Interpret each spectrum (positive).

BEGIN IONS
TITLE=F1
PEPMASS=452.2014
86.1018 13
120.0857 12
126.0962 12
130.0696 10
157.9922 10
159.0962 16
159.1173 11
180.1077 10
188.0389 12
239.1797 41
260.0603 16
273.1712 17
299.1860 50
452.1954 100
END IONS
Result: Formula candidates: C25H30N3O3S+ (score 0.25, explains 83%). RT = 3.6 min

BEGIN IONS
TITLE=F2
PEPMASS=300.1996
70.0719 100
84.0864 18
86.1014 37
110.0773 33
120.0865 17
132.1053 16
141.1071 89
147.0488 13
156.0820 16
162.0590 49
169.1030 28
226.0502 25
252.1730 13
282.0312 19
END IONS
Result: Small ions: 169.1030 C13H13+, 156.0820 C11H10N+. RT = 2.9 min

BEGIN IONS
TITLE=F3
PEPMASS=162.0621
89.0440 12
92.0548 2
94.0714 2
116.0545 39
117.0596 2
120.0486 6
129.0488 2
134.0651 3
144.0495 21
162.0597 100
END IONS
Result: Ion C6H12NO2S+, likely [M+H]+ of C6H11NO2S; structure open. Estimated probability 0.85. RT = 3.5 min.
Peak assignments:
- 89.0440: C4H9S+ loss of C2H3NO2
- 92.0548: C3H10NS+ loss of C3H2O2
- 116.0545: C5H10NS+ loss of CH2O2
- 120.0486: C4H10NOS+ loss of C2H2O
- 134.0651: C5H12NOS+ loss of CO
- 144.0495: C6H10NOS+ loss of H2O
- 162.0597: C6H12NO2S+ (precursor)

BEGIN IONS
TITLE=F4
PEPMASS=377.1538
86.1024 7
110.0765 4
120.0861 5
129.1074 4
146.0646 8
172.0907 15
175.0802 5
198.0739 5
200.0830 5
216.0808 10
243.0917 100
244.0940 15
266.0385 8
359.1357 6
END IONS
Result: Formula candidates: C19H25N2O4S+ (score 0.26, explains 77%). RT = 3.3 min

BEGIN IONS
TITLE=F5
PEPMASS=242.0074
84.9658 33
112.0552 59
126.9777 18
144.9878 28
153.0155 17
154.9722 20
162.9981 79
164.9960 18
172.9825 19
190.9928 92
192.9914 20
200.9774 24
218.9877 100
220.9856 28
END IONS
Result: Reads as inorganic or metal-containing ion. Estimated probability 0.80. RT = 0.4 min

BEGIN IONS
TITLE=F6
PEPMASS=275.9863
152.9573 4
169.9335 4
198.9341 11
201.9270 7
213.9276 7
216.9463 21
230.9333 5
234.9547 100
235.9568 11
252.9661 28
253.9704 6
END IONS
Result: Reads as inorganic or metal-containing ion. Estimated probability 0.80. RT = 0.2 min

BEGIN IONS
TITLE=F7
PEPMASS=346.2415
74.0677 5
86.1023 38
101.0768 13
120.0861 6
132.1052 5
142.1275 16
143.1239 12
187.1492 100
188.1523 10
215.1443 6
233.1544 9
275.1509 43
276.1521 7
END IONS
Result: Tentative composition C21H32NO3+. A better scan would help confirm this. Estimated probability 0.51. RT = 3.5 min.
Peak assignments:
- 187.1492: C14H19+
- 215.1443: C15H19O+
- 233.1544: C15H21O2+

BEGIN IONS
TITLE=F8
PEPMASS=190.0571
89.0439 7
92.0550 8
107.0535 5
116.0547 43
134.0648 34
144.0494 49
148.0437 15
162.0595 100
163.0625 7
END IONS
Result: Likely aluminium adduct ion: AlC10H11O2+. Estimated probability 0.58. RT = 2.9 min

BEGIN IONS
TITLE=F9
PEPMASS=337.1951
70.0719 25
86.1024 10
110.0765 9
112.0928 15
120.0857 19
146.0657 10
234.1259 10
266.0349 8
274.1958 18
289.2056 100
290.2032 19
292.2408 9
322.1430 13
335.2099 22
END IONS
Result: Likely calcium adduct ion: CaC17H31NO3+. Estimated probability 0.54. RT = 3.2 min

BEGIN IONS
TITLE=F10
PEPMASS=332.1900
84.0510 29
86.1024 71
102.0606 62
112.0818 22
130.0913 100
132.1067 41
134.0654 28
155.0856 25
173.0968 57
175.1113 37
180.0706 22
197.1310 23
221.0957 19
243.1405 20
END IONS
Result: Tentative composition C19H26NO4+. A better scan would help confirm this. Some main peaks are unassigned, so the spectrum may be mixed. RT = 2.7 min

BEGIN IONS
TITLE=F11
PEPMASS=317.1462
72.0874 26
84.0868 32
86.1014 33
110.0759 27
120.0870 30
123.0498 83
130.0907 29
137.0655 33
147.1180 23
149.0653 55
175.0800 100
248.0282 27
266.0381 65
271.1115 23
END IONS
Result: Small ions: 147.1180 C11H15+. RT = 3.3 min

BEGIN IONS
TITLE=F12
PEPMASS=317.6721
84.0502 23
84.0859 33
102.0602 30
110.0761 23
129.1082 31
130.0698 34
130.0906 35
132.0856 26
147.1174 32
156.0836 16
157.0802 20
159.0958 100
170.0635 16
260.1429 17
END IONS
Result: No confident match or formula. RT = 2.8 min

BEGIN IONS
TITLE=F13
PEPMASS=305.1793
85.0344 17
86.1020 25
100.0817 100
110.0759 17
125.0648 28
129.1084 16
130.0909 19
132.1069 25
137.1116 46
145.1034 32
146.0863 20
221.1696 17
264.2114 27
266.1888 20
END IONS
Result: Tentative composition C14H26NO6+. What was isolated is the M+1 isotope of that ion. RT = 2.6 min

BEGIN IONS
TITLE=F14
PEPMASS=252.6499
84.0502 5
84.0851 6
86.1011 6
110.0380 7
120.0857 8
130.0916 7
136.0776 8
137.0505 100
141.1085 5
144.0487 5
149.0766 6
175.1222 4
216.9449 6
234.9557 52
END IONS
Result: Reads as inorganic or metal-containing ion. A better scan would help confirm this. Estimated probability 0.77. RT = 1.0 min

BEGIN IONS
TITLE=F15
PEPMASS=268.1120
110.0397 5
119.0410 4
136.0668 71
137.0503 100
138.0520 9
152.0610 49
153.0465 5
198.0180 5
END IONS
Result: Formula candidates: C12H18N3O2S+ (score 0.27, explains 77%). RT = 0.9 min

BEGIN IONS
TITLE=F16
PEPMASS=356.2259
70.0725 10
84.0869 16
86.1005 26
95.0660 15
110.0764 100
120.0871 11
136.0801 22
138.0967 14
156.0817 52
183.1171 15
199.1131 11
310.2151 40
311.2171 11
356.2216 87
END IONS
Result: Small ions: 156.0817 C11H10N+. RT = 3.0 min

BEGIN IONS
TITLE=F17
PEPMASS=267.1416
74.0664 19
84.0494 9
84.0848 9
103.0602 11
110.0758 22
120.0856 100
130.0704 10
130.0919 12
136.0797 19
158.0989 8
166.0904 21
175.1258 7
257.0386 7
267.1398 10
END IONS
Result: Tentative composition C18H19O2+. This spectrum alone may not be enough to confirm it. Some main peaks are unassigned, so the spectrum may be mixed. RT = 2.5 min

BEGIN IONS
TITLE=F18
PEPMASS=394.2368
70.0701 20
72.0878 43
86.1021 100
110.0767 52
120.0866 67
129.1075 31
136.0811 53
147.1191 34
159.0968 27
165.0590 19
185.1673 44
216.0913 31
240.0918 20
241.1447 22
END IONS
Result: Tentative composition C20H32N3O5+. A better scan would help confirm this. RT = 3.3 min

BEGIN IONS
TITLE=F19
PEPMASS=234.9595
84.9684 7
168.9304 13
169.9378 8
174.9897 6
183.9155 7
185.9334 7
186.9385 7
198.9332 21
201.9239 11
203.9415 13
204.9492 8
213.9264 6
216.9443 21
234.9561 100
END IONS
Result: Reads as inorganic or metal-containing ion. Estimated probability 0.80. RT = 0.0 min

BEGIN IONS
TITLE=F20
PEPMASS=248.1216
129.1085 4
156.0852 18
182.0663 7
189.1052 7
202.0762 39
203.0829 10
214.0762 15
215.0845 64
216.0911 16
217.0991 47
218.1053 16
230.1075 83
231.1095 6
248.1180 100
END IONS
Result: Reads as metal adduct ion. Estimated probability 0.51. RT = 2.8 min

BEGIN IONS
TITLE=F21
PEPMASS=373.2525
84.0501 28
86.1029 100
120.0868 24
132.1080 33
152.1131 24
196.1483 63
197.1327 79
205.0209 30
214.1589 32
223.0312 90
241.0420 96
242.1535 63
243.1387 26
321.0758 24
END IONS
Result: Unassigned. RT = 3.5 min

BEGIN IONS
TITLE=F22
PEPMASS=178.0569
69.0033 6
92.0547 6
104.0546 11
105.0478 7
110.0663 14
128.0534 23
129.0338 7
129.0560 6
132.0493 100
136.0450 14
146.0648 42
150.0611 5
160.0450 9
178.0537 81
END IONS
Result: Tentative composition C6H12NO3S+. Estimated probability 0.75. RT = 3.2 min.
Peak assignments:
- 92.0547: C3H10NS+ loss of C3H2O3
- 104.0546: C4H10NS+ loss of C2H2O3
- 132.0493: C5H10NOS+ loss of CH2O2
- 136.0450: C4H10NO2S+ loss of C2H2O
- 160.0450: C6H10NO2S+ loss of H2O
- 178.0537: C6H12NO3S+ (precursor)

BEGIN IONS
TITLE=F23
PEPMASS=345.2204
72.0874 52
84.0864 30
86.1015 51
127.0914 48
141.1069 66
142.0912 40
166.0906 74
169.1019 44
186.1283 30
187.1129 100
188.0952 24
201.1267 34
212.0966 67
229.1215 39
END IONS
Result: No confident match or formula. RT = 3.1 min

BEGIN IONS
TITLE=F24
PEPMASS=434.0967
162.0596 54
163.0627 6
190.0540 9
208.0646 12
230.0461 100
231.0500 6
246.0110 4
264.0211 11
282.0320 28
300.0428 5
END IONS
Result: Formula candidates: C15H21N3O10P+ (score 0.22, explains 100%). RT = 2.9 min

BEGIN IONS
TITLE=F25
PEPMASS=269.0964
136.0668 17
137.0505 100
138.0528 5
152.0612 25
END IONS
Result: Formula candidates: C12H17N2O3S+ (score 0.58, explains 75%). The first would be C12H16N2O3S as [M+H]+. RT = 0.9 min

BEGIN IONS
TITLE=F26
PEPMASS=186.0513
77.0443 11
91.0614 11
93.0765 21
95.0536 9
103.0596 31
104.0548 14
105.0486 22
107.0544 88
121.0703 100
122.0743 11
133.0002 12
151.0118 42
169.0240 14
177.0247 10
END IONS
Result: Mass differences fit NH3 to 169.0240. Small ions: 169.0240 C6H5N2O4+. RT = 3.4 min

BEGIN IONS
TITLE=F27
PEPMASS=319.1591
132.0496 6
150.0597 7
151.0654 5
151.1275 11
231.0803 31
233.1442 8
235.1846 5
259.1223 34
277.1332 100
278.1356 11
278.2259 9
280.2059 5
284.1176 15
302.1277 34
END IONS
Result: Reads as metal adduct ion. Estimated probability 0.55. RT = 3.0 min

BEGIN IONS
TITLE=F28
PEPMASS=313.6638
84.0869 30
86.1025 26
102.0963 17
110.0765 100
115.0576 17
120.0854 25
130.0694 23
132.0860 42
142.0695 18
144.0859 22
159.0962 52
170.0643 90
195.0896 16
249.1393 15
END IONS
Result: Not annotated. RT = 3.1 min

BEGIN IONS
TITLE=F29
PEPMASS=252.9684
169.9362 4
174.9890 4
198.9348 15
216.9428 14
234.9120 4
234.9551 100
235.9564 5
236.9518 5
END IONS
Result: Reads as inorganic or metal-containing ion. Estimated probability 0.80. RT = 0.2 min

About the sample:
Species: Mus musculus
Acquired on: impact
Time: day 21 post-infection
Latitude and longitude as deposited: 32.84 N, 117.26 W
Treatment: uninfected control
Extract: 50% methanol
Method: LC-MS C18 positive ESI, maXis Impact
Infection phase: post
Material: feces
Health: healthy
